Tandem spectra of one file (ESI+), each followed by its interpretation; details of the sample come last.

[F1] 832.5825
184.0732; 100 / 86.0968; 71 C5H12N+ / 146.9816; 38 C2H5NaO4P+ / 124.9999; 23 / 649.5157; 23 / 773.5073; 13 / 71.0736; 11 / 91.0546; 10 C7H7+ / 67.0549; 10 C5H7+ / 650.5187; 10
Result: Tentative composition C46H84NNaO8P+. tR 4.4 min.

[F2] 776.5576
184.0732; 100 C5H15NO4P+ / 86.0968; 27 C5H12N+ / 124.9999; 20 C2H6O4P+ / 385.2733; 14 / 185.0768; 9 / 67.0548; 9 C5H7+ / 91.0546; 7 C7H7+ / 81.0703; 6 C6H9+ / 79.0547; 6 C6H7+ / 60.0814; 5 C3H10N+
Result: Tentative composition C45H79NO7P+. tR 4.4 min.

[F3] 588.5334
588.5319; 100 C36H71NNaO3+ (precursor) / 67.0549; 24 C5H7+ / 69.0705; 23 C5H9+ / 81.0703; 23 C6H9+ / 57.0706; 23 C4H9+ / 95.0859; 22 C7H11+ / 55.0550; 16 C4H7+ / 71.0861; 15 C5H11+ / 83.0859; 14 C6H11+ / 79.0547; 11 C6H7+
Result: Likely formula C36H71NO3 ([M+Na]+, ion C36H71NNaO3+). tR 4.5 min.

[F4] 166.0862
120.0808; 100 C8H10N+ phenylalanine immonium / 124.0869; 17 / 125.0821; 11 / 121.0843; 7 / 103.0543; 7 C8H7+ / 83.0608; 6 / 148.0868; 4 / 124.0502; 4 / 166.0857; 3 C9H12NO2+ (precursor) / 83.0243; 3
Result: [M+H]+ of C9H11NO2, probably Phenylalanine, NC(Cc1ccccc1)C(=O)O. tR 4.0 min.
Candidates for C9H11NO2 [M+H]+, with the chance of each: Phenylalanine, NC(Cc1ccccc1)C(=O)O (0.89); other (0.11)

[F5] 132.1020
86.0968; 100 C5H12N+ / 90.0553; 18 C3H8NO2+ / 87.1002; 7 / 84.0449; 6 C4H6NO+ / 69.0704; 5 C5H9+ / 84.0812; 4 / 132.1017; 3 C6H14NO2+ (precursor) / 87.0267; 3 / 85.0480; 2
Result: Tentatively Leucine, CC(C)CC(N)C(=O)O or a related isomer (C6H13NO2, [M+H]+). Class: Carboxylic acids and derivatives. tR 3.8 min.
Candidates for C6H13NO2 [M+H]+, with the chance of each: Leucine, CC(C)CC(N)C(=O)O (0.65); Isoleucine, CCC(C)C(N)C(=O)O (0.05); other (0.30)

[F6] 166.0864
120.0808; 100 C8H10N+ phenylalanine immonium / 124.0869; 29 / 125.0822; 15 / 83.0608; 12 / 103.0544; 8 C8H7+ / 121.0840; 7 / 148.0871; 6 / 83.0245; 5 / 124.0507; 4 / 122.0713; 4
Result: [M+H]+ of C9H11NO2, probably Phenylalanine, NC(Cc1ccccc1)C(=O)O. Class: Carboxylic acids and derivatives. tR 4.4 min.
Candidates for C9H11NO2 [M+H]+, with the chance of each: Phenylalanine, NC(Cc1ccccc1)C(=O)O (0.88); other (0.12)

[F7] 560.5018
560.5005; 100 C34H67NNaO3+ (precursor) / 81.0703; 50 C6H9+ / 67.0548; 46 C5H7+ / 95.0858; 42 C7H11+ / 279.2680; 39 C19H35O+ / 69.0704; 37 C5H9+ / 55.0549; 31 C4H7+ / 93.0702; 27 C7H9+ / 69.0341; 26 C4H5O+ / 83.0860; 26 C6H11+
Result: Likely formula C34H67NO3 ([M+Na]+, ion C34H67NNaO3+). tR 4.5 min.

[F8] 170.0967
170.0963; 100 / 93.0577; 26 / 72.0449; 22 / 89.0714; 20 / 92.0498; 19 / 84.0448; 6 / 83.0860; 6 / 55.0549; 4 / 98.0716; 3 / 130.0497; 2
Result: Composition C12H12N+; not identified further. tR 4.5 min.

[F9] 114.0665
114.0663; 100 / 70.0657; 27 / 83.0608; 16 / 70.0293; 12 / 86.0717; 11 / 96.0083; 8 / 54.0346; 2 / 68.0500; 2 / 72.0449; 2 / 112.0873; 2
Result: Composition C4H8N3O+; not identified further. tR 4.1 min.

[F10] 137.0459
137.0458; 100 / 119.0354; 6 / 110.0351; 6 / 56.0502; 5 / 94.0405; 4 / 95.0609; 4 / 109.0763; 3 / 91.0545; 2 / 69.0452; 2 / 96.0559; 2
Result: Likely formula C5H4N4O ([M+H]+, ion C5H5N4O+). tR 4.1 min.

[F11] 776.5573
184.0732; 100 C5H15NO4P+ / 385.2729; 43 / 86.0968; 29 C5H12N+ / 67.0548; 27 C5H7+ / 91.0546; 26 C7H7+ / 79.0547; 23 C6H7+ / 93.0702; 20 C7H9+ / 81.0703; 19 C6H9+ / 124.9998; 19 C2H6O4P+ / 392.2917; 15 C20H43NO4P+
Result: Tentative composition C45H79NO7P+. tR 4.2 min.

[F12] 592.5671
262.2525; 100 C18H32N+ / 82.0656; 21 C5H8N+ / 263.2562; 18 / 67.0549; 10 C5H7+ / 81.0703; 9 C6H9+ / 280.2627; 9 / 95.0859; 8 C7H11+ / 574.5568; 8 C38H72NO2+ / 57.0706; 8 C4H9+ / 71.0862; 7 C5H11+
Result: Tentatively the lipid Cer 38:2;O2 (C38H73NO3, [M+H]+). tR 4.6 min.

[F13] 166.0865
120.0809; 100 C8H10N+ phenylalanine immonium / 124.0870; 35 / 125.0823; 25 / 83.0609; 14 / 148.0867; 10 / 121.0844; 8 / 83.0245; 7 / 103.0544; 5 C8H7+ / 122.0713; 5 / 124.0507; 4
Result: [M+H]+ of C9H11NO2, probably Phenylalanine, NC(Cc1ccccc1)C(=O)O. Class: Carboxylic acids and derivatives. tR 4.6 min.
Candidates for C9H11NO2 [M+H]+, with the chance of each: Phenylalanine, NC(Cc1ccccc1)C(=O)O (0.87); other (0.13)

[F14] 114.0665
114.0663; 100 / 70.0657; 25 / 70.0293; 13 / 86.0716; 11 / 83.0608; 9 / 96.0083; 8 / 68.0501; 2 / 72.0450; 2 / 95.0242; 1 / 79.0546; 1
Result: Likely formula C4H7N3O ([M+H]+, ion C4H8N3O+). tR 3.7 min.

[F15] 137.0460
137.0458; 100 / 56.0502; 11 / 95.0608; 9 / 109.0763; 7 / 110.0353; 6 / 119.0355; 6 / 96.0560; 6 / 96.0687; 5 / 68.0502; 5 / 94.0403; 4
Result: Likely formula C5H4N4O ([M+H]+, ion C5H5N4O+). tR 4.6 min.

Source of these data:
Organism: Mus musculus
Mass spectrometer: Q Exactive Plus
Study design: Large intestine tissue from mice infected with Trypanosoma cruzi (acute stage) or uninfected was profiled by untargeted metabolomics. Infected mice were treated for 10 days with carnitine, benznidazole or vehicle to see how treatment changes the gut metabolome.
Treatment: benznidazole
Time: 10 days of treatment
Intestine segment position: B
Health: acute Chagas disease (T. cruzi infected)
Material: large intestine tissue
Project: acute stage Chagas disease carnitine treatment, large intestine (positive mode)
